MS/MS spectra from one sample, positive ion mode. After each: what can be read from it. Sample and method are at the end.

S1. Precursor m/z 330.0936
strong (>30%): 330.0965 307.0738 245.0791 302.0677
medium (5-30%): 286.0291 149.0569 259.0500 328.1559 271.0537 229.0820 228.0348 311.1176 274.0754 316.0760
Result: Tentative composition C17H16NO6+. This scan alone may not settle the call. Much of the strong signal is not assigned to this ion. Elutes at 2.9 min.

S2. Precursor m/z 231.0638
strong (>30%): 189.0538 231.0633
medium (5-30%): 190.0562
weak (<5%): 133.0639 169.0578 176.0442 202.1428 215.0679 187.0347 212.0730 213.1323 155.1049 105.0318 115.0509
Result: The ion is C13H11O4+. This scan alone may not settle the call. Elutes at 3.0 min.
Assigned peaks: 133.0639 C9H9O+ loss of C4H2O3; 189.0538 C11H9O3+ loss of C2H2O; 231.0633 C13H11O4+ (precursor)

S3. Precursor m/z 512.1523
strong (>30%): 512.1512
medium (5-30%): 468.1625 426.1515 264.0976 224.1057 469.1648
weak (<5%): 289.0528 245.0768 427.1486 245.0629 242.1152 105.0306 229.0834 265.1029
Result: Likely formula C24H27NO10 ([M+Na]+, ion C24H27NNaO10+). Elutes at 3.0 min.
Assigned peaks: 105.0306 C5H6NaO+; 224.1057 C15H14NO+; 229.0834 C14H13O3+; 242.1152 C15H16NO2+; 245.0629 C10H13O7+; 245.0768 C12H14NaO4+; 264.0976 C15H15NNaO2+; 289.0528 C11H13O9+; 426.1515 C23H24NO7+ loss of CH3NaO3; 512.1512 C24H27NNaO10+ (precursor)

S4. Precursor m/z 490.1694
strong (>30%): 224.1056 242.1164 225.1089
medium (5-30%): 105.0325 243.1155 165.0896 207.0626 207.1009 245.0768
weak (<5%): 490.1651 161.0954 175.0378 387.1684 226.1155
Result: Likely formula C24H27NO10 ([M+H]+, ion C24H28NO10+). Elutes at 3.0 min.
Chance of each structure for C24H27NO10 [M+H]+: O=C(O)CC(=O)OCC1OC(OC(CNC(=O)c2ccccc2)c2ccccc2)C(O)C(O)C1O (in silico), p=19%; other, p=81%
Assigned peaks: 105.0325 C7H5O+; 161.0954 C11H13O+; 165.0896 C10H13O2+; 175.0378 C10H7O3+; 207.0626 C11H11O4+; 207.1009 C12H15O3+; 224.1056 C15H14NO+; 242.1164 C15H16NO2+; 243.1155 C19H15+; 490.1651 C24H28NO10+ (precursor)

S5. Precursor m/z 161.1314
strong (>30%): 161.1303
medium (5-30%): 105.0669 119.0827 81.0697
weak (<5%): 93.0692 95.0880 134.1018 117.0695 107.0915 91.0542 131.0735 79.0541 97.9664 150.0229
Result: The ion is C12H17+. This scan alone may not settle the call. Elutes at 3.0 min.

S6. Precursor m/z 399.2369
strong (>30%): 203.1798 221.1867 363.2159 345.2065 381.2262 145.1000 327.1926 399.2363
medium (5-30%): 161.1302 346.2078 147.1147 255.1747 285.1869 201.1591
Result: Losses from the precursor: H2O to 381.2262, 2 H2O to 363.2159, 3 H2O to 345.2065. Small ions: 161.1302 C12H17+, 147.1147 C11H15+, 145.1000 C11H13+. Elutes at 3.0 min.

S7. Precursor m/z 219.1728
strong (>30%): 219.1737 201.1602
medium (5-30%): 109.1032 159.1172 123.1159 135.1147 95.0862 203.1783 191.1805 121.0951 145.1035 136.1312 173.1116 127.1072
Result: The ion is C15H23O+. Elutes at 3.1 min.

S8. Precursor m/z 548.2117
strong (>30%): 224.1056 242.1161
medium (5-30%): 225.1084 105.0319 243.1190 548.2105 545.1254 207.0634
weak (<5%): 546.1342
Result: Tentative composition C27H34NO11+. This scan alone may not settle the call. Elutes at 3.1 min.
Assigned peaks: 105.0319 C7H5O+; 207.0634 C11H11O4+; 224.1056 C15H14NO+; 242.1161 C15H16NO2+; 548.2105 C27H34NO11+ (precursor)

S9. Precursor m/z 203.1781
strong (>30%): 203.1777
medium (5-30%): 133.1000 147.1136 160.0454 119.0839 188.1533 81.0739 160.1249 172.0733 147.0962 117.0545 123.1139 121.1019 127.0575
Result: The ion is C15H23+. Elutes at 3.1 min.

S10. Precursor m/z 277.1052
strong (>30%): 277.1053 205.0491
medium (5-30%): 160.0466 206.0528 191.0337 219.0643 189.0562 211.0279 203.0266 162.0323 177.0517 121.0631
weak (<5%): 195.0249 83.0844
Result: Likely formula C15H16O5 ([M+H]+, ion C15H17O5+). Elutes at 3.2 min.

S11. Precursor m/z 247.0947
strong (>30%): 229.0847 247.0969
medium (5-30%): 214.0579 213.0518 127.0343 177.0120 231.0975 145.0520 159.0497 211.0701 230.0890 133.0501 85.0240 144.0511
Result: Losses from the precursor: H2O to 229.0847. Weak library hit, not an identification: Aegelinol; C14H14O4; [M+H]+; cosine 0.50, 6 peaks. Elutes at 3.2 min.

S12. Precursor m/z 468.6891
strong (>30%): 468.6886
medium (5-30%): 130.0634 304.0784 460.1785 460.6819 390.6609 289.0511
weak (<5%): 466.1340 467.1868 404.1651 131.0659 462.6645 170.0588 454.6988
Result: Small ions: 130.0634 C9H8N+. Elutes at 3.2 min.

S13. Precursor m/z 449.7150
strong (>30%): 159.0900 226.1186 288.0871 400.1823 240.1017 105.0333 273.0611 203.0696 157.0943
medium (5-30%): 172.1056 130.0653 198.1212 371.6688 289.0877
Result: Losses from the precursor: C6H6 to 371.6688. Small ions: 159.0900 C10H11N2+. Elutes at 3.2 min.

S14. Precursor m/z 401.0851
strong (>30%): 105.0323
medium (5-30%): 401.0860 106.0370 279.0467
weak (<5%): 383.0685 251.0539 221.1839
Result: Tentative composition C20H17O9+. This ion alone may not settle the call. Elutes at 3.2 min.
Assigned peaks: 105.0323 C7H5O+; 279.0467 C13H11O7+; 401.0860 C20H17O9+ (precursor)

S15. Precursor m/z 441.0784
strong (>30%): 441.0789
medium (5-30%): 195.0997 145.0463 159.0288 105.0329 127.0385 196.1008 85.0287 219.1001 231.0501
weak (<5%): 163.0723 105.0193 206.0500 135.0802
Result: Small ions: 127.0385 C6H7O3+. Elutes at 3.2 min.

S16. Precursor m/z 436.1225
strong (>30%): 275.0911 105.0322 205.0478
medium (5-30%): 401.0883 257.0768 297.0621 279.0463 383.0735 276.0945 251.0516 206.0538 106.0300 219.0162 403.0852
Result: Tentative composition C20H22NO10+. This scan alone may not settle the call. Elutes at 3.2 min.
Assigned peaks: 105.0322 C7H5O+; 205.0478 C11H9O4+; 251.0516 C12H11O6+; 257.0768 C15H13O4+; 275.0911 C18H13NO2+•; 279.0463 C13H11O7+; 297.0621 C16H11NO5+•; 383.0735 C20H15O8+ loss of 2 H2O + NH3

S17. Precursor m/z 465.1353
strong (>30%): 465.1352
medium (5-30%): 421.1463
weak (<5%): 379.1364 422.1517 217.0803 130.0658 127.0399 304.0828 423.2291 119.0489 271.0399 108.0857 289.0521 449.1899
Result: Tentative composition C20H26NaO11+. This scan alone may not settle the call. Elutes at 3.2 min.

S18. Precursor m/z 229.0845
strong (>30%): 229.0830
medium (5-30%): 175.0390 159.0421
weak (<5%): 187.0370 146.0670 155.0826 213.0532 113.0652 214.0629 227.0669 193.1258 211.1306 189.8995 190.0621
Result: The ion is C14H13O3+. Elutes at 3.3 min.

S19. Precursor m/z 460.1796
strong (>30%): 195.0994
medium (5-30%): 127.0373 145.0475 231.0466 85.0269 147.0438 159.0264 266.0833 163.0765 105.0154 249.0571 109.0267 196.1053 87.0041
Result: Likely formula C20H26O11 ([M+NH4]+, ion C20H30NO11+). Elutes at 3.3 min.
Assigned peaks: 85.0269 C4H5O2+; 109.0267 C6H5O2+; 127.0373 C6H7O3+; 145.0475 C6H9O4+; 159.0264 C6H7O5+; 195.0994 C11H15O3+; 231.0466 C9H11O7+; 249.0571 C9H13O8+; 266.0833 C9H16NO8+

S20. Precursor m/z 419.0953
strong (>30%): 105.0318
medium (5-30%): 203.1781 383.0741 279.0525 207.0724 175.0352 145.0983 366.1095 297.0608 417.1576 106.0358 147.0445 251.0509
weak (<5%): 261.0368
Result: The ion is C20H19O10+. This scan alone may not settle the call. Elutes at 3.3 min.
Assigned peaks: 105.0318 C7H5O+; 261.0368 C13H9O6+; 383.0741 C20H15O8+ loss of 2 H2O

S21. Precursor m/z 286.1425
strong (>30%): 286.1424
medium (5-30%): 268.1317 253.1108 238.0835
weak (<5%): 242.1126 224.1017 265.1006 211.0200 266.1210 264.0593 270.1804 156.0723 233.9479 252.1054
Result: The ion is C17H20NO3+. Elutes at 3.3 min.

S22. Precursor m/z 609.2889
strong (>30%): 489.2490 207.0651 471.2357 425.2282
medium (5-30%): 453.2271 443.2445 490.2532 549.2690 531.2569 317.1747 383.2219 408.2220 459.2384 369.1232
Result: Tentative composition C31H45O12+. This scan alone may not settle the call. Elutes at 3.3 min.

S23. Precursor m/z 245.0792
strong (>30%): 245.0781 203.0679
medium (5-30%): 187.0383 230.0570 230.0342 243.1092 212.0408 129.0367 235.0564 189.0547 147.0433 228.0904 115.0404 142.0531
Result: The ion is C14H13O4+. Elutes at 3.3 min.

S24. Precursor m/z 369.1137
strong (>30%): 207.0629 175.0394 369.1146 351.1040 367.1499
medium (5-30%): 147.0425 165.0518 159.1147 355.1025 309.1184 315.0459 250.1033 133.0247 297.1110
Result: Tentative composition C17H21O9+. Elutes at 3.4 min.

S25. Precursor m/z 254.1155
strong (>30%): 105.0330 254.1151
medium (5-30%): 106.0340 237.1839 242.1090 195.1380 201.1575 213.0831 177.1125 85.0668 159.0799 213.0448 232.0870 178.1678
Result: Tentative composition C16H16NO2+. Elutes at 3.4 min.
Assigned peaks: 105.0330 C7H5O+; 159.0799 C11H11O+ loss of C5H5NO; 254.1151 C16H16NO2+ (precursor)

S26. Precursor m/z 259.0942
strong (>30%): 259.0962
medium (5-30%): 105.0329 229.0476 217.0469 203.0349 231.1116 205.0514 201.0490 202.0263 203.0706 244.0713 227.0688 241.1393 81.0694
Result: Losses from the precursor: CH4O to 227.0688, C3H6 to 217.0469. Ranked ion formulas (unconfirmed): C15H15O4+, score 0.70. If right, neutral C15H14O4, [M+H]+. Assuming C15H15O4+: peaks explained: 229.0476 C13H9O4+, 227.0688 C14H11O3+, 217.0469 C12H9O4+, 105.0329 C7H5O+, 81.0694 C6H9+. Elutes at 3.5 min.

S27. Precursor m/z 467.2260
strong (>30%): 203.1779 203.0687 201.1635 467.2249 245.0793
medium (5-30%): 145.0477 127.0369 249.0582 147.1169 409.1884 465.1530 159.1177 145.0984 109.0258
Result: Tentative composition C24H35O9+. This scan alone may not settle the call. Elutes at 3.5 min.
Assigned peaks: 127.0369 C6H7O3+; 145.0477 C6H9O4+; 203.0687 C12H11O3+; 203.1779 C15H23+; 245.0793 C14H13O4+; 249.0582 C9H13O8+; 467.2249 C24H35O9+ (precursor)

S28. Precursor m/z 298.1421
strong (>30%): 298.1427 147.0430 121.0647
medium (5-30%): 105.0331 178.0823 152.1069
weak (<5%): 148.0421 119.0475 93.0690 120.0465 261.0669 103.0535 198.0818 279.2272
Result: Tentative composition C18H20NO3+. This scan alone may not settle the call. Elutes at 3.5 min.
Assigned peaks: 93.0690 C7H9+; 103.0535 C8H7+; 105.0331 C7H5O+; 119.0475 C8H7O+; 147.0430 C9H7O2+; 298.1427 C18H20NO3+ (precursor)

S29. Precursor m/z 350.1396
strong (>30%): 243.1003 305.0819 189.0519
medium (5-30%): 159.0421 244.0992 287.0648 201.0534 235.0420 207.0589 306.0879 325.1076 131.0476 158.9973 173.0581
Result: Losses from the precursor: C2H7N to 305.0819. Ranked ion formulas (unconfirmed): C18H24NO4S+, score 0.60. If right, neutral C18H23NO4S, [M+H]+. Assuming C18H24NO4S+: peaks explained: 305.0819 C16H17O4S+, 244.0992 C11H18NO3S+, 243.1003 C15H15O3+, 201.0534 C12H9O3+, 189.0519 C11H9O3+, 173.0581 C11H9O2+, 159.0421 C10H7O2+, 131.0476 C9H7O+. Elutes at 3.5 min.

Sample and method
Species: Citrus sinensis
Mass spectrometer: maXis 4G
Preparation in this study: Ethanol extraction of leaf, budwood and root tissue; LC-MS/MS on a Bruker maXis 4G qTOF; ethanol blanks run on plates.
Run details: disease rating: 3; setting: orchard grove; strain: Parson Brown scion; health: Sick; extract: ethanol; genotype: rootstock Sour Orange; material: Leaf
Study: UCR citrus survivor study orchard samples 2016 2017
